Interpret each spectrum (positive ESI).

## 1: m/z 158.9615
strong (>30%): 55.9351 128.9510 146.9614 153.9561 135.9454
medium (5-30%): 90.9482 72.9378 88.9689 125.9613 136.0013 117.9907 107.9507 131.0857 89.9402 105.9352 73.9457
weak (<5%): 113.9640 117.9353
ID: Likely inorganic or metal-containing ion. Estimated probability 0.80. tR 104 s.

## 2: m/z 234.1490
strong (>30%): 234.1487 [precursor]
weak (<5%): 218.8570 110.0599 [C6H8NO+] 216.1020 58.0657 [C3H8N+] 129.0695 [C10H9+] 87.0443 [C4H7O2+] 216.1386 [C14H18NO+ loss of H2O] 152.0706 [C8H10NO2+ loss of C6H10] 157.0649 [C11H9O+ loss of C3H11NO] 188.1070 [C12H14NO+ loss of C2H6O] 124.0760 [C7H10NO+] 83.0494 [C5H7O+] 188.0716 96.0445 [C5H6NO+] 111.0445 [C6H7O2+] 128.0703 [C6H10NO2+] 68.0500 [C4H6N+]
ID: The ion is C14H20NO2+. This scan alone may not settle the call. Estimated probability 0.92. tR 105 s.

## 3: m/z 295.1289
strong (>30%): 295.1284 [precursor] 277.1180
medium (5-30%): 231.1139 [C13H15N2O2+ loss of CH2O2 + H2O] 249.1221 175.0751 [C11H11O2+] 278.1023 [C14H16NO5+ loss of NH3] 86.0968 [C5H12N+] 263.1018 259.1065 203.0696 110.0606 [C6H8NO+] 277.1545 133.0649 [C9H9O+] 161.0963 [C11H13O+] 232.0966 189.0909 [C12H13O2+] 130.1597 188.1071 [C12H14NO+]
ID: The ion is C14H19N2O5+. Estimated probability 1.00. tR 106 s.

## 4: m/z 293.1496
strong (>30%): 293.1500 [precursor]
medium (5-30%): 275.1391 [C15H19N2O3+ loss of H2O] 275.1013 219.0719 247.1047 136.0757 [C8H10NO+]
weak (<5%): 159.0803 [C11H11O+] 265.0815 124.0758 [C7H10NO+] 248.0930 [C13H14NO4+ loss of C2H7N] 187.0755 [C12H11O2+] 108.0808 [C7H10N+] 263.1392 [C14H19N2O3+ loss of CH2O] 261.1247 [C14H17N2O3+ loss of CH4O] 147.0806 [C10H11O+] 201.0910 [C13H13O2+ loss of C2H8N2O2] 173.0597 [C11H9O2+] 204.1026 [C12H14NO2+ loss of C3H7NO2]
ID: Best ion formula, uncertain: C15H21N2O4+. Estimated probability 0.81. tR 106 s.

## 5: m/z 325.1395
strong (>30%): 325.1391 [precursor] 307.1283
medium (5-30%): 307.0898 279.1342 [C14H19N2O4+ loss of CH2O2] 279.0956 289.1172 74.0970 [C4H12N+] 293.1136 [C14H17N2O5+ loss of CH4O] 175.0750 [C11H11O2+] 261.1209 261.0787 262.1081 [C14H16NO4+ loss of CH5NO2] 191.0700 [C11H11O3+] 290.1029 [C15H16NO5+ loss of H2O + NH3] 110.0603 [C6H8NO+] 162.0914 [C10H12NO+] 187.0753 [C12H11O2+] 308.1125
ID: The ion is C15H21N2O6+. This scan alone may not settle the call. Estimated probability 0.95. tR 107 s.

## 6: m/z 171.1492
strong (>30%): 89.0715 [C3H9N2O+ loss of C6H10] 171.1492 [precursor] 72.0450 [C3H6NO+ loss of C6H13N]
medium (5-30%): 83.0861 [C6H11+ loss of C3H8N2O] 55.0550 [C4H7+] 148.9769 143.0854
weak (<5%): 58.0657 [C3H8N+] 111.0445 125.0601 156.0931 128.0623 97.0649 107.9502 83.0495 153.0543 125.9613 130.9667
ID: Likely formula C9H18N2O ([M+H]+, ion C9H19N2O+). Estimated probability 0.89. tR 107 s.
Possible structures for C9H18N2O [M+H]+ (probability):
- 14% 3-Cyclohexyl-1,1-dimethylurea, CN(C)C(=O)NC1CCCCC1
- 86% something else

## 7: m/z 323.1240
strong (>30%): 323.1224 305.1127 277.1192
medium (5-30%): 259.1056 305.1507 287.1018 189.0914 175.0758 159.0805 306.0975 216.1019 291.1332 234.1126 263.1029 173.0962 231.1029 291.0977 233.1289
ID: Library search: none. No formula scored well. Mass differences fit NH3 to 306.0975, CH4O to 291.0977, CH2O2 to 277.1192, C2H4O2 to 263.1029. Fragments with one fitting formula: 173.0962 C12H13O+, 159.0805 C11H11O+. tR 108 s.

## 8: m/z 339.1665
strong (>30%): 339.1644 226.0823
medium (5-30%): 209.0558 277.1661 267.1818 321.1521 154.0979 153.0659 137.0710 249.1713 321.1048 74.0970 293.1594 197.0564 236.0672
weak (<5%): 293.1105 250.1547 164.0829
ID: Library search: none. No formula scored well. Fragments with one fitting formula: 154.0979 C7H12N3O+, 137.0710 C7H9N2O+, 74.0970 C4H12N+. tR 111 s.

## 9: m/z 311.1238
strong (>30%): 311.1233 [precursor] 293.1126 293.1503 265.1171
medium (5-30%): 74.0970 [C4H12N+] 248.0916 [C13H14NO4+ loss of CH5NO2] 124.0762 [C7H10NO+] 247.1053 205.0862 [C12H13O3+] 294.0978 [C14H16NO6+ loss of NH3] 219.1024 [C13H15O3+ loss of CH4N2O3] 275.0988 220.0970 [C12H14NO3+ loss of C2H5NO3] 201.0917 [C13H13O2+] 147.0802 [C10H11O+] 222.1125 [C12H16NO3+ loss of C2H3NO3] 177.0546 [C10H9O3+] 275.1387
ID: Best ion formula, uncertain: C14H19N2O6+. Estimated probability 0.57. tR 112 s.

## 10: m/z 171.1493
strong (>30%): 89.0715 [C3H9N2O+ loss of C6H10] 171.1494 [precursor] 72.0450 [C3H6NO+ loss of C6H13N]
medium (5-30%): 83.0862 [C6H11+ loss of C3H8N2O] 55.0549 [C4H7+] 148.9771 143.0853 83.0497 [C5H7O+ loss of C4H12N2]
weak (<5%): 128.0620 111.0439 156.0930 97.0653 89.9410 130.9665 111.0806 79.0552 142.1469 153.0545
ID: Likely formula C9H18N2O ([M+H]+, ion C9H19N2O+). Estimated probability 0.88. tR 113 s.
Possible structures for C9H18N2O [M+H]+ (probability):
- 14% 3-Cyclohexyl-1,1-dimethylurea, CN(C)C(=O)NC1CCCCC1
- 86% something else

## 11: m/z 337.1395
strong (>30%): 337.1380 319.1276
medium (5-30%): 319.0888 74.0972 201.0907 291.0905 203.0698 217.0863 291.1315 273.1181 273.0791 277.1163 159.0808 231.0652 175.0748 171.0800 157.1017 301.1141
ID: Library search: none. No formula scored well. tR 113 s.

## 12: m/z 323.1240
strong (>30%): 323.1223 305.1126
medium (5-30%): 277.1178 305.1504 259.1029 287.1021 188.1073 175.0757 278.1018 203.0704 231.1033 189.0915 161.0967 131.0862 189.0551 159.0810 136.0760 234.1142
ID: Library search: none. No formula scored well. Fragments with one fitting formula: 136.0760 C8H10NO+, 131.0862 C10H11+. Commonly read as 136.0760 (tyrosine immonium), though other structures fit. tR 114 s.

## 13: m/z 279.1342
strong (>30%): 279.1346 [precursor] 261.1229
medium (5-30%): 124.0765 [C7H10NO+] 261.0842 247.1079 [C13H15N2O3+ loss of CH4O] 218.8751 159.0804 [C11H11O+] 243.1114 233.1281 233.0804 190.0872 [C11H12NO2+ loss of C3H7NO2] 205.0857 [C12H13O3+ loss of C2H6N2O] 161.0961 [C11H13O+] 234.1129 [C13H16NO3+ loss of CH3NO] 235.1443 [C13H19N2O2+ loss of CO2] 119.0858 [C9H11+] 145.0651 [C10H9O+]
weak (<5%): 163.0752 [C10H11O2+]
ID: The ion is C14H19N2O4+. Estimated probability 0.95. tR 114 s.

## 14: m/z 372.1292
strong (>30%): 74.0970 [C4H12N+]
medium (5-30%): 218.1206 336.0641 354.1164 308.1150 336.1057 291.0864 [C15H15O6+ loss of CH7NO3] 245.0817 [C14H13O4+] 57.0704 [C4H9+] 205.0856 309.0988 [C15H17O7+ loss of CH5NO2] 124.0757 [C7H10NO+] 337.0909 110.0597 [C6H8NO+] 162.0916 [C10H12NO+] 303.3170 148.0764 [C9H10NO+] 188.1070 [C12H14NO+]
ID: Best ion formula, uncertain: C16H22NO9+. Estimated probability 0.81. tR 116 s.

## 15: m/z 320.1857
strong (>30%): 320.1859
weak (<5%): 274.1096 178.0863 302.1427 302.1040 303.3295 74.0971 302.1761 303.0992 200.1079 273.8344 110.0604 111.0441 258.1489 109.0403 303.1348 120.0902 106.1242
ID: Best ion formula, uncertain: C18H26NO4+. tR 118 s.

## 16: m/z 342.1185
strong (>30%): 74.0971 [C4H12N+]
medium (5-30%): 324.1050 278.1018 306.0975 [C15H16NO6+ loss of 2 H2O] 296.1125 234.1124 [C13H16NO3+] 342.1163 [precursor] 260.0932 [C14H14NO4+ loss of CH6O4] 288.0880 [C15H14NO5+ loss of 3 H2O] 208.0969 [C11H14NO3+] 182.0812 [C9H12NO3+] 57.0705 [C4H9+] 154.0861 [C8H12NO2+] 250.1082 [C13H16NO4+ loss of C2H4O4] 179.0911 [C7H15O5+] 206.1170 232.0978 [C13H14NO3+] 135.0797
ID: Likely formula C15H19NO8 ([M+H]+, ion C15H20NO8+). Estimated probability 0.86. tR 119 s.

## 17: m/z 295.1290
strong (>30%): 295.1290 [precursor] 277.1174
medium (5-30%): 218.0808 249.1226 159.0805 [C11H11O+] 203.0702 [C12H11O3+ loss of C2H8N2O2] 175.0758 [C11H11O2+] 189.0911 [C12H13O2+] 161.0961 [C11H13O+] 278.1026 [C14H16NO5+ loss of NH3] 249.0782 250.1073 [C13H16NO4+ loss of CH3NO] 206.1170 147.0801 [C10H11O+] 105.0707 [C8H9+] 110.0602 [C6H8NO+] 188.1063 157.1010 [C12H13+]
ID: Likely formula C14H18N2O5 ([M+H]+, ion C14H19N2O5+). Estimated probability 0.74. tR 120 s.
Possible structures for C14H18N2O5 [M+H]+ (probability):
- 13% NC(=O)C(CCC(=O)O)N1C(=O)C2C3CCC(C3)C2C1=O
- 9% NC(=O)CCC(C(=O)O)N1C(=O)C2C3CCC(C3)C2C1=O
- 78% something else

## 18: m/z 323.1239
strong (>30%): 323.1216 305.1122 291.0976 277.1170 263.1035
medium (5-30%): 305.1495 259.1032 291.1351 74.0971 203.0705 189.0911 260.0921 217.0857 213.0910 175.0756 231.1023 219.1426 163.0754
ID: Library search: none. No formula scored well. Mass differences fit CH4O to 291.0976, C2H4O2 to 263.1035. Fragments with one fitting formula: 74.0971 C4H12N+. tR 120 s.

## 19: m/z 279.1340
strong (>30%): 279.1348 [precursor]
medium (5-30%): 261.1229 233.0781 261.0857 163.0755 [C10H11O2+] 161.0960 [C11H13O+] 187.0756 [C12H11O2+ loss of C2H8N2O2] 233.1307 247.1086 [C13H15N2O3+ loss of CH4O] 159.0811 [C11H11O+] 147.0807 [C10H11O+] 261.1574 119.0861 [C9H11+] 234.1132 [C13H16NO3+ loss of CH3NO] 176.0710 [C10H10NO2+] 145.1009 [C11H13+] 177.0549 [C10H9O3+] 117.0699 [C9H9+]
ID: Best ion formula, uncertain: C14H19N2O4+. This scan alone may not settle the call. Estimated probability 0.85. tR 121 s.
Possible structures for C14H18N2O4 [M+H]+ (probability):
- 17% alpha-ribazole, Cc1cc2ncn(C3OC(CO)C(O)C3O)c2cc1C
- 4% C=CCC1(C(C)C#CC(C)O)C(=O)NC(=O)N(C)C1=O
- 79% something else

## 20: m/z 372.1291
strong (>30%): 74.0971 [C4H12N+]
medium (5-30%): 220.0822 [C8H14NO6+] 308.1136 [C15H18NO6+ loss of CH2O2 + H2O] 57.0706 [C4H9+] 337.0908 354.1176 336.1091 [C16H18NO7+ loss of 2 H2O] 291.0860 246.1123 145.1019 [C11H13+]
weak (<5%): 262.1107 82.0662 [C5H8N+] 202.0864 [C12H12NO2+] 194.0828 [C10H12NO3+] 274.9468 51.9714 100.9678
ID: Likely formula C16H21NO9 ([M+H]+, ion C16H22NO9+). This scan alone may not settle the call. Estimated probability 0.78. tR 122 s.

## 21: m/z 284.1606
strong (>30%): 284.1608 [precursor] 266.1499 [C13H20N3O3+ loss of H2O]
medium (5-30%): 170.0928 [C7H12N3O2+] 266.0666 266.1031 238.1081 [C12H16NO4+ loss of CH6N2] 269.9798 220.0978 [C12H14NO3+ loss of CH8N2O] 248.1390 178.0867 [C10H12NO2+] 248.0930 74.0973 [C4H12N+] 60.0565 192.1025 [C11H14NO2+ loss of C2H8N2O2] 206.0820 [C11H12NO3+ loss of C2H10N2O] 156.0778 [C6H10N3O2+] 222.1606 [C12H20N3O+ loss of CH2O3] 86.0607 [C4H8NO+]
ID: Best ion formula, uncertain: C13H22N3O4+. This ion alone may not settle the call. Estimated probability 0.77. tR 123 s.

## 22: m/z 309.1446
strong (>30%): 309.1445 [precursor] 291.1339
medium (5-30%): 291.0968 263.1384 124.0759 [C7H10NO+] 277.1181 292.1182 [C15H18NO5+ loss of NH3] 176.1071 [C11H14NO+] 218.1177 [C13H16NO2+ loss of C2H5NO3] 245.0842 263.0996 175.0754 [C11H11O2+] 217.0867 [C13H13O3+ loss of C2H8N2O2] 173.0959 [C12H13O+] 204.1023 [C12H14NO2+] 203.0705 [C12H11O3+] 246.1125 [C14H16NO3+ loss of CH5NO2] 159.0804 [C11H11O+]
ID: The ion is C15H21N2O5+. Estimated probability 0.96. tR 123 s.

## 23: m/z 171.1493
strong (>30%): 89.0715 [C3H9N2O+ loss of C6H10] 171.1493 [precursor] 72.0450 [C3H6NO+ loss of C6H13N]
medium (5-30%): 83.0860 [C6H11+ loss of C3H8N2O] 111.0444 55.0550 [C4H7+] 143.0859 148.9770 125.0598
weak (<5%): 83.0496 [C5H7O+ loss of C4H12N2] 156.0937 79.0548 [C6H7+ loss of C3H12N2O] 58.0658 97.0655 130.9662 147.9445 95.0494 128.0619
ID: Likely formula C9H18N2O ([M+H]+, ion C9H19N2O+). Estimated probability 0.87. tR 124 s.
Possible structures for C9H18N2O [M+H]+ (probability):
- 14% 3-Cyclohexyl-1,1-dimethylurea, CN(C)C(=O)NC1CCCCC1
- 86% something else

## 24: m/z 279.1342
strong (>30%): 279.1342 [precursor] 261.1230
medium (5-30%): 233.1273 119.0853 [C9H11+] 205.0859 [C12H13O3+ loss of C2H6N2O] 233.0816 [C13H13O4+ loss of CH6N2] 247.1442 147.0917 [C9H11N2+] 161.0961 [C11H13O+] 163.0753 [C10H11O2+] 131.0858 [C10H11+] 145.1007 [C11H13+] 159.0800 [C11H11O+] 147.0800 [C10H11O+] 105.0702 [C8H9+] 234.1122 173.0964 [C12H13O+] 261.0895
ID: Best ion formula, uncertain: C14H19N2O4+. Estimated probability 0.56. tR 127 s.

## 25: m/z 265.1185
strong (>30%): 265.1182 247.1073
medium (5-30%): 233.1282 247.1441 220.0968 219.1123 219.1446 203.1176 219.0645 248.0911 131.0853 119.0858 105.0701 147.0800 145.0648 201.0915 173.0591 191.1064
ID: The ion is C13H17N2O4+. tR 127 s.

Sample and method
Source given for the study: environmental samples
Instrument: Q Exactive HF
Preparation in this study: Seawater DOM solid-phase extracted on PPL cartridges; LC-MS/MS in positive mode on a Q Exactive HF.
This injection: extract: PPL solid-phase extraction; material: seawater dissolved organic matter; setting: ocean cast 12; method: LC-MS/MS positive mode, Q Exactive HF
Project: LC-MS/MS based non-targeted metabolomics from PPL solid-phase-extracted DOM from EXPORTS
